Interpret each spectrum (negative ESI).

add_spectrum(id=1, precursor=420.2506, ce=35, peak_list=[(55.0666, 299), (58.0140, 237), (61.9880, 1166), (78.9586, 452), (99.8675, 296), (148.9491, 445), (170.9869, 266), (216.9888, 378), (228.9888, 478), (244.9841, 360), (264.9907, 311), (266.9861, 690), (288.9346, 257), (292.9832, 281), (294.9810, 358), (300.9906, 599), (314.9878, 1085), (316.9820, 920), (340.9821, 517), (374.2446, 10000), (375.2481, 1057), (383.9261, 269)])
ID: Best ion formula, uncertain: C22H34N3O5-. Likely class: Benzene and substituted derivatives. A better scan would help confirm this. (p = 0.81). It comes off at 578 s.
Annotated peaks: 374.2446 = C21H32N3O3- loss of CH2O2

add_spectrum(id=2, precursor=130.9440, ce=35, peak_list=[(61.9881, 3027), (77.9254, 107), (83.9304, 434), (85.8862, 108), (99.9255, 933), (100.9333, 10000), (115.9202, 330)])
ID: Likely inorganic or metal-containing ion. (p = 0.80). It comes off at 578 s.

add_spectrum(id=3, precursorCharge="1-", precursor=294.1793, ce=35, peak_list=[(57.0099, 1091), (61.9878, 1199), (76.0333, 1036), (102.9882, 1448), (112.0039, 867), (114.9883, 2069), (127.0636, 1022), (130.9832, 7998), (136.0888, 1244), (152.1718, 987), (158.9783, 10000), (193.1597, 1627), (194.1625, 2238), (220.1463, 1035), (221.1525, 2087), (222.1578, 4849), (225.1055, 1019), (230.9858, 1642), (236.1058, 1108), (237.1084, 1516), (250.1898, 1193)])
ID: Composition C17H25O4-; not identified further. What was isolated is the M+1 isotope of that ion. It comes off at 578 s.

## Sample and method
Sample origin: Vibrio cholerae
Acquired on: Thermo Fusion Orbitrap
Sample: method: rp neg; material: bacterial cells; strain: N16961 background; sample source: Bacterial origin; factor: mutanat
Project: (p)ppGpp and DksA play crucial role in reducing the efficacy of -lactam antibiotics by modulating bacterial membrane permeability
